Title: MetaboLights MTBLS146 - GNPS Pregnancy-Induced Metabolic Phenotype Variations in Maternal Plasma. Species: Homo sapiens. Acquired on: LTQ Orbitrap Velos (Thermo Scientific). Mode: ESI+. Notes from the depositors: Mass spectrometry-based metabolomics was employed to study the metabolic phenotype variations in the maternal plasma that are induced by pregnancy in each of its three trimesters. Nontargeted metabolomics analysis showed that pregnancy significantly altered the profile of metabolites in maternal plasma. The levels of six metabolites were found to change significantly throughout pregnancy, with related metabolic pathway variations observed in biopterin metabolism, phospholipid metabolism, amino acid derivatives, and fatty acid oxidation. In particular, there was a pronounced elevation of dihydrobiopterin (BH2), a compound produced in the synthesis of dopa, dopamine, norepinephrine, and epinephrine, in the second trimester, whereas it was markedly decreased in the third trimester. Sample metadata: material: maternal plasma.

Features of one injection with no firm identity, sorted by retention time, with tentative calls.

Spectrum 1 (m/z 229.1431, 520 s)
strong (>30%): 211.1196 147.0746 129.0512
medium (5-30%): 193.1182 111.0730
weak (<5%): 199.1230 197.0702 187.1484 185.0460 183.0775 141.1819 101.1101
Best ion formula, uncertain: C12H21O4+. A better scan would help confirm this. Much of the strong signal is not assigned to this ion.

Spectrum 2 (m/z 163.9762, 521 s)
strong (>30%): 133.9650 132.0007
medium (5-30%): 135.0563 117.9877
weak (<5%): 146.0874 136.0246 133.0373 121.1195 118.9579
Likely inorganic or metal-containing ion. A better scan would help confirm this. Confidence 0.77.

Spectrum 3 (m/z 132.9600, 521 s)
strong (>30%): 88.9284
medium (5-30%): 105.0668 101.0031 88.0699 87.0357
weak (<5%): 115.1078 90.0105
Likely inorganic or metal-containing ion. A better scan would help confirm this. Confidence 0.78.

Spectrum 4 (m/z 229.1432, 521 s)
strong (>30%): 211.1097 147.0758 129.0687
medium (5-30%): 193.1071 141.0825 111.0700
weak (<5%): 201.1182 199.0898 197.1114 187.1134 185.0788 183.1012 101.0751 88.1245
Best ion formula, uncertain: C12H21O4+. A better scan would help confirm this. Much of the strong signal is not assigned to this ion.

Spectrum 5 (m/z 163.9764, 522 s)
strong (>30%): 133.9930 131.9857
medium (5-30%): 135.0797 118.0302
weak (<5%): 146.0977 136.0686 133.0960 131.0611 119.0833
Likely nickel adduct ion: NiC7H6O+. A better scan would help confirm this. Confidence 0.64.

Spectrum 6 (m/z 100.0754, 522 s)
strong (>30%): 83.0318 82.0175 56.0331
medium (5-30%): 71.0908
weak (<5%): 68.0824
Best ion formula, uncertain: C5H10NO+. Much of the strong signal is not assigned to this ion.

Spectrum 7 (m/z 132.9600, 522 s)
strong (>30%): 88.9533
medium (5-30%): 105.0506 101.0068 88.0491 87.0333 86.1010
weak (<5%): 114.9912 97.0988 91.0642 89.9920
Likely inorganic or metal-containing ion. A better scan would help confirm this. Confidence 0.78.

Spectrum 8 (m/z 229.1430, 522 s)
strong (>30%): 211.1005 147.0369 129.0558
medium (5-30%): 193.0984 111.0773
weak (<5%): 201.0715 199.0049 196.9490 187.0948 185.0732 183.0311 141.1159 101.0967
Best ion formula, uncertain: C12H21O4+. A better scan would help confirm this. Much of the strong signal is not assigned to this ion.

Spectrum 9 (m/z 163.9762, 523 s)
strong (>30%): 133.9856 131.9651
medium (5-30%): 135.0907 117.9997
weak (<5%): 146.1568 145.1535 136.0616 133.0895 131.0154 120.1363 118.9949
Likely inorganic or metal-containing ion. A better scan would help confirm this. Confidence 0.69.

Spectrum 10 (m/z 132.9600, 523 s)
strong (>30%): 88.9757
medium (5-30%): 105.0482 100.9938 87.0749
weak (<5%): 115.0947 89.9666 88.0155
Likely inorganic or metal-containing ion. A better scan would help confirm this. Confidence 0.78.

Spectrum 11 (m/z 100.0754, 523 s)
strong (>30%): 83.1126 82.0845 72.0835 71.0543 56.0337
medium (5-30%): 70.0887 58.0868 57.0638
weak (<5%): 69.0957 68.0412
Best ion formula, uncertain: C5H10NO+. Much of the strong signal is not assigned to this ion.

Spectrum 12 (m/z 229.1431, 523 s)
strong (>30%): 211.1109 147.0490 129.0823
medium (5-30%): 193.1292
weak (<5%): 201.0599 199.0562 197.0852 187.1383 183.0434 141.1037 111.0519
Best ion formula, uncertain: C12H21O4+. A better scan would help confirm this. Much of the strong signal is not assigned to this ion.

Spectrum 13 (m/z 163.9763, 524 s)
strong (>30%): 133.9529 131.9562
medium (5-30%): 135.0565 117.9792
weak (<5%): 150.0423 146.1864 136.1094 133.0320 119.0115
Likely inorganic or metal-containing ion. A better scan would help confirm this. Confidence 0.73.

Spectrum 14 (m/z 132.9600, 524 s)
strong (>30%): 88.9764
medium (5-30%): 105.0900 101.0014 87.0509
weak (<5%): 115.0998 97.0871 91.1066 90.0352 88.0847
Likely inorganic or metal-containing ion. A better scan would help confirm this. Confidence 0.78.

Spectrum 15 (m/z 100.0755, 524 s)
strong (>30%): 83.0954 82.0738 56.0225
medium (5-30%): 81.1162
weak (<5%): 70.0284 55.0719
Best ion formula, uncertain: C5H10NO+. A better scan would help confirm this. Much of the strong signal is not assigned to this ion.

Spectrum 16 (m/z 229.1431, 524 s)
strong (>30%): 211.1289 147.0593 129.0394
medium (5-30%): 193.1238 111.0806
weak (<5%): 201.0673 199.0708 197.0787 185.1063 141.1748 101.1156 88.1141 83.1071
C12H21O4+; most likely C12H20O4 as [M+H]+. No structure assigned.

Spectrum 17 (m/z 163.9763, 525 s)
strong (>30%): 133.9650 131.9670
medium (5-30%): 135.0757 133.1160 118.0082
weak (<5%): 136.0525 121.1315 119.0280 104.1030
Likely inorganic or metal-containing ion. A better scan would help confirm this. Confidence 0.69.

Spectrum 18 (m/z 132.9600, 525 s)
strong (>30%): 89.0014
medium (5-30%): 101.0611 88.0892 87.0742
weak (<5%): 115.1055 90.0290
Likely inorganic or metal-containing ion. A better scan would help confirm this. Confidence 0.78.

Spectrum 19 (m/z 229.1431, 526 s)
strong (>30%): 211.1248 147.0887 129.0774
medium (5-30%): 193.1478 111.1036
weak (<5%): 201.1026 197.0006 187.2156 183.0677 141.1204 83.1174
Best ion formula, uncertain: C12H21O4+. A better scan would help confirm this. Much of the strong signal is not assigned to this ion.

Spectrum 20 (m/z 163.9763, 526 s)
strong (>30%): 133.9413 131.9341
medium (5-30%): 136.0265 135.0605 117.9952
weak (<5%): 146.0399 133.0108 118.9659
Likely inorganic or metal-containing ion. A better scan would help confirm this. Confidence 0.73.

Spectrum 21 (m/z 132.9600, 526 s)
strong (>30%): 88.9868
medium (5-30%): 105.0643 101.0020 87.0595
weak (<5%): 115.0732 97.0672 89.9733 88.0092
Likely inorganic or metal-containing ion. A better scan would help confirm this. Confidence 0.78.

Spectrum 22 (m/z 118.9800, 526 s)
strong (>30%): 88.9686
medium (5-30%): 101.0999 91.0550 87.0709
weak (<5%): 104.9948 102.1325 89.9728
Likely inorganic or metal-containing ion. A better scan would help confirm this. Confidence 0.78.

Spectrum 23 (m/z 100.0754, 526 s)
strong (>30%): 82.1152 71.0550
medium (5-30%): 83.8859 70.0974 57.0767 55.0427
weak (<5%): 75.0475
Best ion formula, uncertain: C5H10NO+. Much of the strong signal is not assigned to this ion.

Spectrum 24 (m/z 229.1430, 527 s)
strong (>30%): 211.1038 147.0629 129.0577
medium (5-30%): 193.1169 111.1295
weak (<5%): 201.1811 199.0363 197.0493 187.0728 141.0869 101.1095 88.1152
Ion formula C12H21O4+; adduct and structure open. A better scan would help confirm this. Much of the strong signal is not assigned to this ion.

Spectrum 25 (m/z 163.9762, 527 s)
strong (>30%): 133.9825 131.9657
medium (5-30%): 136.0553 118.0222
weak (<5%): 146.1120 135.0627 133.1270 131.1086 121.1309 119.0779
Likely inorganic or metal-containing ion. A better scan would help confirm this. Confidence 0.78.

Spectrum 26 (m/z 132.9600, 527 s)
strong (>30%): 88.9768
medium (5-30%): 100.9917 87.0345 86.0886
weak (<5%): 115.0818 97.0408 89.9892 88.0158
Likely inorganic or metal-containing ion. A better scan would help confirm this. Confidence 0.78.

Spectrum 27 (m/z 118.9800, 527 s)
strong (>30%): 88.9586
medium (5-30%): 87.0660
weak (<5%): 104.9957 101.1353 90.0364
Likely inorganic or metal-containing ion. A better scan would help confirm this. Confidence 0.78.

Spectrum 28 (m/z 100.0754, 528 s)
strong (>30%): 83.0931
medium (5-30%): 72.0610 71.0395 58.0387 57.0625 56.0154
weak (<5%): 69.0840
Best ion formula, uncertain: C5H10NO+. A better scan would help confirm this. Much of the strong signal is not assigned to this ion.

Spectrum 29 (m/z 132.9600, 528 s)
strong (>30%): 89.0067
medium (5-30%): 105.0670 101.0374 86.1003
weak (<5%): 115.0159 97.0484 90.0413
Likely inorganic or metal-containing ion. A better scan would help confirm this. Confidence 0.78.
